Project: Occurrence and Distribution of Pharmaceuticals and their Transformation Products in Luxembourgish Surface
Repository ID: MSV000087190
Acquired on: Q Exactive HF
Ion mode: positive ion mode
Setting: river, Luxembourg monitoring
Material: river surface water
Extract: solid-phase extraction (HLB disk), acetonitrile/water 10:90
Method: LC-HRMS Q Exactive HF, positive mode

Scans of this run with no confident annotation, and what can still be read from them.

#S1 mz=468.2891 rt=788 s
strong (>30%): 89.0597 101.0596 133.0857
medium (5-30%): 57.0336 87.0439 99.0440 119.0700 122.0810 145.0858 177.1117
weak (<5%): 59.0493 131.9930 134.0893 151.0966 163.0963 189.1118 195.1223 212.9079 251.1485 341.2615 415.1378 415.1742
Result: Low-mass fragments fit 145.0858 C7H13O3+, 133.0857 C6H13O3+, 122.0810 C4H12NO3+, 119.0700 C5H11O3+, 101.0596 C5H9O2+, 99.0440 C5H7O2+, 89.0597 C4H9O2+, 87.0439 C4H7O2+, 57.0336 C3H5O+. Commonly read as 133.0857 (polyethylene glycol unit), 89.0597 (polyethylene glycol unit), though other structures fit.

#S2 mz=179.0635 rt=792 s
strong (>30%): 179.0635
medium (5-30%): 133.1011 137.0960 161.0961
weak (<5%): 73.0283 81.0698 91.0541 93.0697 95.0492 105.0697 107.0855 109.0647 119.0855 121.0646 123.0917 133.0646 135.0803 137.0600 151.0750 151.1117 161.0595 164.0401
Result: Low-mass fragments fit 119.0855 C9H11+, 105.0697 C8H9+, 93.0697 C7H9+, 91.0541 C7H7+.

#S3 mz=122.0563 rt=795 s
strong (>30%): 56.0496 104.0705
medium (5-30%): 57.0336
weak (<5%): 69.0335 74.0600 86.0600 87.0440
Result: Low-mass fragments fit 57.0336 C3H5O+, 56.0496 C3H6N+.
